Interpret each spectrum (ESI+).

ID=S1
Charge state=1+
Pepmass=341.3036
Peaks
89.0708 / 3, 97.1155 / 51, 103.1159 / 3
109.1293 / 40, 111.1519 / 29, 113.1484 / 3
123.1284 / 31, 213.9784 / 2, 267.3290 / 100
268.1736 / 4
The ion is C21H41O3+. A better scan would help confirm this. Much of the strong signal is not assigned to this ion. Retention time: 3938 s.

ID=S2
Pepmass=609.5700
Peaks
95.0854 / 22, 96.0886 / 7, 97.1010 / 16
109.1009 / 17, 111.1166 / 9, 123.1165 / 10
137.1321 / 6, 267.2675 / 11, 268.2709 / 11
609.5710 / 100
Ion formula probably C39H75O4+. The selected precursor is its M+2 isotope peak. Confidence 0.71. Retention time: 3940 s.

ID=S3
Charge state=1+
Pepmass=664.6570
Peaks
95.0855 / 4 (C7H11+), 97.1011 / 3, 109.1010 / 3
266.2839 / 18 (C18H36N+), 284.2945 / 35 (C18H38NO+), 302.3050 / 7 (C18H40NO2+)
312.3256 / 3, 380.3881 / 3, 628.6384 / 7 (C43H82NO+ (2 H2O lost))
646.6488 / 100 (C43H84NO2+ (H2O lost))
Tentatively the lipid Cer 43:1;O2 (C43H85NO3, [M+H]+). Confidence 0.60. Retention time: 3940 s.

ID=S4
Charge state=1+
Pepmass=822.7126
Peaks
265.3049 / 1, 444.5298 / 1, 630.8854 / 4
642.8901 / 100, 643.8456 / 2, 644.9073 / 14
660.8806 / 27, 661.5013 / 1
The ion is C50H96NO7+. A better scan would help confirm this. Much of the strong signal is not assigned to this ion. Retention time: 3941 s.

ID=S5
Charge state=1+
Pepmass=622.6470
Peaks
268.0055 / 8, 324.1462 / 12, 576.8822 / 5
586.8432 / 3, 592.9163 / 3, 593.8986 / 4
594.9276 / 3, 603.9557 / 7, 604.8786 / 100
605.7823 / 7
Ion formula probably C41H84NO2+. A better scan would help confirm this. Retention time: 3951 s.

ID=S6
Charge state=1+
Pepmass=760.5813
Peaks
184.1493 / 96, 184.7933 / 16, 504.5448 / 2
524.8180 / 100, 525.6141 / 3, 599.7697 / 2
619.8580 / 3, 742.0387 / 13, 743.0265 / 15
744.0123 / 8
Ion formula probably C42H83NO8P+. A better scan would help confirm this. Much of the strong signal is not assigned to this ion. Retention time: 3961 s.

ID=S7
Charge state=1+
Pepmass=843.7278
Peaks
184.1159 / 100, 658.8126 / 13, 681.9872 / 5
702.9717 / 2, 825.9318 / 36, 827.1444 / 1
Ion formula probably C49H100N2O6P+. A better scan would help confirm this. Much of the strong signal is not assigned to this ion. Retention time: 3966 s.

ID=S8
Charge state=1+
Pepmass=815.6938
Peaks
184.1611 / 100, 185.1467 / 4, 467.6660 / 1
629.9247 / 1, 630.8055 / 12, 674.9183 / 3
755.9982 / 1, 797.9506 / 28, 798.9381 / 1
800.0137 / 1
Ion formula probably C47H96N2O6P+. A better scan would help confirm this. Much of the strong signal is not assigned to this ion. Retention time: 3967 s.

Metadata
Organism or sample type: Homo sapiens
MS platform: LTQ Orbitrap Velos
Preparation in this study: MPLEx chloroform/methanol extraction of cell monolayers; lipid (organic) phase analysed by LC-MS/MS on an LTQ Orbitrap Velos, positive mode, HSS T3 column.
Sample metadata: time: 12 h; method: lipidomics LC-MS/MS positive mode, HSS T3 column, LTQ Orbitrap Velos; material: primary human airway epithelial cells; treatment: icMERS-CoV infection
Data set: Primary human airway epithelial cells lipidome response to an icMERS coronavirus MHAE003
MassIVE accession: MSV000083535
